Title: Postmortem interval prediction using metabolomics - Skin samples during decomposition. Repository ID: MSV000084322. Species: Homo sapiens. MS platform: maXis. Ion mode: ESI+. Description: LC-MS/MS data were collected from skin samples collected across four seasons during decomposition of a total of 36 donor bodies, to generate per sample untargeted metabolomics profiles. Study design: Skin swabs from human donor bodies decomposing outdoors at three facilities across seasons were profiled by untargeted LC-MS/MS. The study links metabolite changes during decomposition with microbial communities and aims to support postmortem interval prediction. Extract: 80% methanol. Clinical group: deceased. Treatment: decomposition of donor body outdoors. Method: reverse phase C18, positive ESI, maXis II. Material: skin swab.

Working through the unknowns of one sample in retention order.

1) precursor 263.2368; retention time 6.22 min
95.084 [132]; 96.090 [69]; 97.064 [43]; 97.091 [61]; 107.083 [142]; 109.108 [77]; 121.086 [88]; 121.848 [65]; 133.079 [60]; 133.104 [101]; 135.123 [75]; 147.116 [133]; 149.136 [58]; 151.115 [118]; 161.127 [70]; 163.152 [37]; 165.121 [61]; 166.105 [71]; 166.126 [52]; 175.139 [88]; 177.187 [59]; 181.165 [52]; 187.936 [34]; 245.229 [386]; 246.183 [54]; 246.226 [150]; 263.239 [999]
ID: Tentative composition C18H31O+.

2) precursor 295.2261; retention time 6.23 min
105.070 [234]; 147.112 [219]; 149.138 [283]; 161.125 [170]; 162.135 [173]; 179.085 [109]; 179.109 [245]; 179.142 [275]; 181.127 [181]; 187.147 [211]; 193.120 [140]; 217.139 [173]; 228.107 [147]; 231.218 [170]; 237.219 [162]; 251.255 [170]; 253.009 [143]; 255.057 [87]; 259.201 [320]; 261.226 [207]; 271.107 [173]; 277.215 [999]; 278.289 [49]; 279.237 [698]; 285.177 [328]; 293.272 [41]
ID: Tentative composition C18H31O3+. Much of the strong signal is not assigned to this ion.

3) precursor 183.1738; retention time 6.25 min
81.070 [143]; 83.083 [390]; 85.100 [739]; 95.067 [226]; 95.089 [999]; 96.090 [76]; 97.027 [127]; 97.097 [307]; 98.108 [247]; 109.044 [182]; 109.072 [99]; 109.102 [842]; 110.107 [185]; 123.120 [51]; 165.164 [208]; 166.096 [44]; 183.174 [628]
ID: The ion is C12H23O+. This scan alone may not settle the call.

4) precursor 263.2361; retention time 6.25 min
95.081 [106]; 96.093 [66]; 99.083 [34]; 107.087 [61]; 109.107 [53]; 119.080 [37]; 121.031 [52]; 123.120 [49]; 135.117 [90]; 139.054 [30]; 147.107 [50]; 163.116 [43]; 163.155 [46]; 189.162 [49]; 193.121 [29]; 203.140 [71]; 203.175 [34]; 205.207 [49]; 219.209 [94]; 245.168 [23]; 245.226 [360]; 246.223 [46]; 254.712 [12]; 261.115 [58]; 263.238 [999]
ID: Tentative composition C18H31O+. Confidence 0.81.
Peak assignments: 107.087 C8H11+ | 135.117 C10H15+ | 189.162 C14H21+ (loss of C4H10O) | 219.209 C16H27+ (loss of C2H4O) | 245.226 C18H29+ (loss of H2O) | 263.238 C18H31O+ (precursor)

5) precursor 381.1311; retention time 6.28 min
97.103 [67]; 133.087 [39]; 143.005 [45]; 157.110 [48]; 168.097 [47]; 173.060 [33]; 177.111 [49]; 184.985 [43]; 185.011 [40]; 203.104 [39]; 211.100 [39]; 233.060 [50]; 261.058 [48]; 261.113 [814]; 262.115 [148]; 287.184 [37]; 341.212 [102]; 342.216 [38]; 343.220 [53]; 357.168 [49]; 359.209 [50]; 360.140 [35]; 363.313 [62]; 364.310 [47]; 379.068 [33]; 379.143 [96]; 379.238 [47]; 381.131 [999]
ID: Tentative composition C20H22NaO6+. This scan alone may not settle the call. Confidence 0.83.
Peak assignments: 97.103 C7H13+ | 133.087 C6H13O3+ | 173.060 C11H9O2+ | 177.111 C8H17O4+ | 203.104 C11H16NaO2+ | 233.060 C14H10NaO2+ | 261.113 C15H17O4+ | 381.131 C20H22NaO6+ (precursor)

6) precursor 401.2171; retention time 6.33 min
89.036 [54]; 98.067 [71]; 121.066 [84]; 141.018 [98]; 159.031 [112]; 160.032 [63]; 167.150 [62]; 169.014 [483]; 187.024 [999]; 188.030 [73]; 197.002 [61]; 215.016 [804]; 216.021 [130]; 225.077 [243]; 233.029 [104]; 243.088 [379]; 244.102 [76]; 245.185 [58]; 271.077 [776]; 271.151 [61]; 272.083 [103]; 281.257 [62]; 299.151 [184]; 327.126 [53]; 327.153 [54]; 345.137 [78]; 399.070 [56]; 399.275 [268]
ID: Likely formula C20H32O8 ([M+H]+, ion C20H33O8+). Class: Carboxylic acids and derivatives. This scan alone may not settle the call. Confidence 0.91.
Peak assignments: 121.066 C8H9O+ | 141.018 C6H5O4+ | 169.014 C7H5O5+ | 187.024 C7H7O6+ | 225.077 C11H13O5+ | 233.029 C8H9O8+ | 243.088 C11H15O6+ | 271.151 C14H23O5+ | 299.151 C15H23O6+

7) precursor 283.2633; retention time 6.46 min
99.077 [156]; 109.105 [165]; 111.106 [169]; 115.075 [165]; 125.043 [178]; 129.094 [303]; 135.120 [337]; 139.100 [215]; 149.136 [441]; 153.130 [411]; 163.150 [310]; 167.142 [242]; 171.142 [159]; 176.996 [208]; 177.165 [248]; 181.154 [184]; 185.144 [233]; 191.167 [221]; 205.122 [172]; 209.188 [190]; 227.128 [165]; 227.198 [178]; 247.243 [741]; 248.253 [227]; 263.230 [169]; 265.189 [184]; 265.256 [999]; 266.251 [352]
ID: Tentative composition C18H35O2+. Much of the strong signal is not assigned to this ion.

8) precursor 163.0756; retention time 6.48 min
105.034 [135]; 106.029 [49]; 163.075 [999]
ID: Likely formula C10H10O2 ([M+H]+, ion C10H11O2+). This scan alone may not settle the call. Confidence 0.80.
Peak assignments: 105.034 C7H5O+ (loss of C3H6O) | 163.075 C10H11O2+ (precursor)
Structure candidates for C10H10O2 [M+H]+, most likely first: Allyl benzoate, C=CCOC(=O)c1ccccc1, p=0.28 | 1-(7-methoxycyclohepta-1,3,4,6-tetraen-1-yl)ethanone, COC1=CC=C=CC=C1C(C)=O, p=0.12 | Benzoylacetone, CC(=O)CC(=O)c1ccccc1, p=0.08 | not listed, p=0.52

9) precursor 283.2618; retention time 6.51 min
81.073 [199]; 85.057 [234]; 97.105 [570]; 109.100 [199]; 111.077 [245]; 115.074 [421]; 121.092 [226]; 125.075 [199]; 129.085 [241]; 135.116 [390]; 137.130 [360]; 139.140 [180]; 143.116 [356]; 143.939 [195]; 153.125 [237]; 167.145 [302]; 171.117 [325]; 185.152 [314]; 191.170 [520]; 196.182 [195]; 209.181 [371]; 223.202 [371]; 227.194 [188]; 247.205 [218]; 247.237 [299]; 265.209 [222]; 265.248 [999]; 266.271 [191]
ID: Low-mass fragments fit 167.145 C11H19O+.

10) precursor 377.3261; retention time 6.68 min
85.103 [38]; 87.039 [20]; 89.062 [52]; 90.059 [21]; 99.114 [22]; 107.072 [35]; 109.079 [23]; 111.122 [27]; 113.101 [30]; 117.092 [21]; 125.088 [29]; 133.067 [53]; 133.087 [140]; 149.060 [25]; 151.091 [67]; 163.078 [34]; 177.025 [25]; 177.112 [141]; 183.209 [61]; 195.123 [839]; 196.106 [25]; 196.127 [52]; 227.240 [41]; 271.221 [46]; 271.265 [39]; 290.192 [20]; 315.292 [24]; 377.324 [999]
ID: Tentatively 2-[2-[2-(2-tridecoxyethoxy)ethoxy]ethoxy]ethanol, CCCCCCCCCCCCCOCCOCCOCCOCCO or a related isomer (C21H44O5, [M+H]+). Class: Organooxygen compounds. Confidence 0.55.
Peak assignments: 85.103 C6H13+ | 107.072 C4H11O3+ | 183.209 C13H27+ | 195.123 C8H19O5+ | 227.240 C15H31O+ | 271.265 C17H35O2+ | 377.324 C21H45O5+ (precursor)
Structure candidates for C21H44O5 [M+H]+, most likely first: 2-[2-[2-(2-tridecoxyethoxy)ethoxy]ethoxy]ethanol, CCCCCCCCCCCCCOCCOCCOCCOCCO, p=0.55 | 2-[2-[2-[2-(11-methyldodecoxy)ethoxy]ethoxy]ethoxy]ethanol, CC(C)CCCCCCCCCCOCCOCCOCCOCCO, p=0.04 | not listed, p=0.41

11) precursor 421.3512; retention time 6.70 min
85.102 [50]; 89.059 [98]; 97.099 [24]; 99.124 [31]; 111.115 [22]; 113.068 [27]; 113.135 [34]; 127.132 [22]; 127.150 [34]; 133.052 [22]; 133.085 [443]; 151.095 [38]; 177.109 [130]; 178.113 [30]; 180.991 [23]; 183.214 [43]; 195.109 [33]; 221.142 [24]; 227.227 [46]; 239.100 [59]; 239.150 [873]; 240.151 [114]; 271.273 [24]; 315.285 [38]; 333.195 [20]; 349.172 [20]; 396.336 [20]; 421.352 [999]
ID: Likely formula C23H48O6 ([M+H]+, ion C23H49O6+). This scan alone may not settle the call. Confidence 0.89.
Peak assignments: 85.102 C6H13+ | 239.150 C10H23O6+ | 421.352 C23H49O6+ (precursor)
Structure candidates for C23H48O6 [M+H]+, most likely first: 2-[2-[2-[2-(2-tridecoxyethoxy)ethoxy]ethoxy]ethoxy]ethanol, CCCCCCCCCCCCCOCCOCCOCCOCCOCCO, p=0.31 | CCCCCCCOCCOCCOCCOCCOCCOCCCCCC, p=0.04 | CCCCCCCC(CCCCC)OCCOCCOCCOCCOCCO, p=0.03 | CCCCCCCCOCCOCCOCCOCCOCCOCCCCC, p=0.03 | not listed, p=0.59

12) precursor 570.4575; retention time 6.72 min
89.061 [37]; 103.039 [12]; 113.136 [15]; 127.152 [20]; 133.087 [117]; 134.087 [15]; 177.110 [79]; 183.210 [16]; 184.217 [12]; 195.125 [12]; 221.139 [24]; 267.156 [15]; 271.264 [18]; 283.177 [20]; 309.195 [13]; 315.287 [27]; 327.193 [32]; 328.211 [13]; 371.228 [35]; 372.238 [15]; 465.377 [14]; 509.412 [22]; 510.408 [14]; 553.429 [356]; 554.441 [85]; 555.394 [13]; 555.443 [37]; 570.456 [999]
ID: Tentative composition C29H64NO9+. This ion alone may not settle the call. Confidence 0.72.
Peak assignments: 89.061 C4H9O2+ | 133.087 C6H13O3+ | 183.210 C13H27+ | 221.139 C10H21O5+ | 271.264 C17H35O2+ | 283.177 C12H27O7+ | 371.228 C16H35O9+ | 553.429 C29H61O9+ (loss of NH3) | 570.456 C29H64NO9+ (precursor)

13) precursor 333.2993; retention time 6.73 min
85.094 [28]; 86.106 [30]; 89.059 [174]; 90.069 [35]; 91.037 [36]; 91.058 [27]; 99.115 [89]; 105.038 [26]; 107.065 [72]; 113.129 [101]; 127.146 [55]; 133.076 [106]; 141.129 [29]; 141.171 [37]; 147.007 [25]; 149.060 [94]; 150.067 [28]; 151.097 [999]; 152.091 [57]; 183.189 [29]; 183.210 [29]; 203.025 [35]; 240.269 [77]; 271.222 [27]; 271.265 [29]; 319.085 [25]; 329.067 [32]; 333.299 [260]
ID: Likely formula C19H40O4 ([M+H]+, ion C19H41O4+). Class: Organooxygen compounds. Confidence 0.74.
Peak assignments: 99.115 C7H15+ | 127.146 C9H19+ | 151.097 C6H15O4+ | 333.299 C19H41O4+ (precursor)
Structure candidates for C19H40O4 [M+H]+, most likely first: 2-[2-(2-tridecoxyethoxy)ethoxy]ethanol, CCCCCCCCCCCCCOCCOCCOCCO, p=0.48 | not listed, p=0.52

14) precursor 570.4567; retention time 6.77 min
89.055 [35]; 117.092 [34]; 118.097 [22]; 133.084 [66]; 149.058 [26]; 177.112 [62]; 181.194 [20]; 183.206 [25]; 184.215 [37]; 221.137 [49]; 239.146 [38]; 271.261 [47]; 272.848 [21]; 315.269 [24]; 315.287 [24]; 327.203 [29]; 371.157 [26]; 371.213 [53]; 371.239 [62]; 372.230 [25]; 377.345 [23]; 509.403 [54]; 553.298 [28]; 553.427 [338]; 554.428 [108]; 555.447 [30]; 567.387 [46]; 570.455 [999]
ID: Tentative composition C29H64NO9+. This ion alone may not settle the call. Confidence 0.62.
Peak assignments: 117.092 C6H13O2+ | 177.112 C8H17O4+ | 181.194 C13H25+ | 221.137 C10H21O5+ | 271.261 C17H35O2+ | 327.203 C14H31O8+ | 509.403 C27H57O8+ (loss of C2H7NO) | 553.427 C29H61O9+ (loss of NH3) | 570.455 C29H64NO9+ (precursor)

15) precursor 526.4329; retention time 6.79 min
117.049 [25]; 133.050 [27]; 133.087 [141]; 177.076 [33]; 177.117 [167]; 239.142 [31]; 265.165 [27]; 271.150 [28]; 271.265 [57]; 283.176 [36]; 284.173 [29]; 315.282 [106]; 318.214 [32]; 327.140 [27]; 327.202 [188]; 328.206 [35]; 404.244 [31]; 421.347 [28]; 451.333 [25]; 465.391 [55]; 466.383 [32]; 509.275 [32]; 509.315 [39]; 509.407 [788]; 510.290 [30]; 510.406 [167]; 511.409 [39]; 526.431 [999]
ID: Tentative composition C27H60NO8+. This ion alone may not settle the call. Confidence 0.58.
Peak assignments: 177.076 C7H13O5+ | 271.265 C17H35O2+ | 283.176 C12H27O7+ | 327.202 C14H31O8+ | 509.407 C27H57O8+ (loss of NH3) | 510.406 C26H56NO8+ (loss of CH4) | 526.431 C27H60NO8+ (precursor)

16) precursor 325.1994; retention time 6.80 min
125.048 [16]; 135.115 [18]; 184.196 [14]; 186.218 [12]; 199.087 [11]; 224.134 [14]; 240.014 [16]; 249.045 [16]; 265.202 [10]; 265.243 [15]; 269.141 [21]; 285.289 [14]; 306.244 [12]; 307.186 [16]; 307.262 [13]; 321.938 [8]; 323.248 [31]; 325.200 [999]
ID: The ion is C16H30NaO5+. This ion alone may not settle the call.

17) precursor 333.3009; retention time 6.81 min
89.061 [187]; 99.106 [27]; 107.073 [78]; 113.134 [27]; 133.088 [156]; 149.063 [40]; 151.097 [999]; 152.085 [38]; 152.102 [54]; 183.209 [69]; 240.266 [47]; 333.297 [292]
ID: Likely formula C19H40O4 ([M+H]+, ion C19H41O4+). This scan alone may not settle the call. Confidence 0.87.
Peak assignments: 151.097 C6H15O4+ | 333.297 C19H41O4+ (precursor)
Structure candidates for C19H40O4 [M+H]+, most likely first: 2-[2-(2-tridecoxyethoxy)ethoxy]ethanol, CCCCCCCCCCCCCOCCOCCOCCO, p=0.35 | 2-[2-[2-(2-pentyloctoxy)ethoxy]ethoxy]ethanol, CCCCCCC(CCCCC)COCCOCCOCCO, p=0.04 | not listed, p=0.61

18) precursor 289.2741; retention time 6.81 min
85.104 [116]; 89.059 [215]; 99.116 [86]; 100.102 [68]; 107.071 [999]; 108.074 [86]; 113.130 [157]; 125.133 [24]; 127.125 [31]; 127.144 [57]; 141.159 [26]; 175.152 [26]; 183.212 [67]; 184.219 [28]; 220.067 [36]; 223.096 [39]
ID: Likely formula C17H36O3 ([M+H]+, ion C17H37O3+). This scan alone may not settle the call. Confidence 0.89.
Peak assignments: 99.116 C7H15+ | 107.071 C4H11O3+ | 183.212 C13H27+
Structure candidates for C17H36O3 [M+H]+, most likely first: 2-(2-tridecoxyethoxy)ethanol, CCCCCCCCCCCCCOCCOCCO, p=0.10 | not listed, p=0.90

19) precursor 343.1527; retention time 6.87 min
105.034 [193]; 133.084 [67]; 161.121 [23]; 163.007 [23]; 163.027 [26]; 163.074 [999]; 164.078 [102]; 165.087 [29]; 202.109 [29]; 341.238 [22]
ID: Likely Di(propylene glycol) dibenzoate, CC(COCC(C)OC(=O)c1ccccc1)OC(=O)c1ccccc1 or a close isomer (C20H22O5, [M+H]+). This scan alone may not settle the call. Confidence 0.79.
Peak assignments: 105.034 C7H5O+ | 163.074 C10H11O2+
Structure candidates for C20H22O5 [M+H]+, most likely first: Di(propylene glycol) dibenzoate, CC(COCC(C)OC(=O)c1ccccc1)OC(=O)c1ccccc1, p=0.39 | 2-(2-benzoyloxypropoxy)propyl benzoate, CC(COC(=O)c1ccccc1)OCC(C)OC(=O)c1ccccc1, p=0.09 | 3-(3-benzoyloxypropoxy)propyl benzoate, O=C(OCCCOCCCOC(=O)c1ccccc1)c1ccccc1, p=0.08 | 2-(1-benzoyloxypropan-2-yloxy)propyl benzoate, CC(COC(=O)c1ccccc1)OC(C)COC(=O)c1ccccc1, p=0.07 | not listed, p=0.37
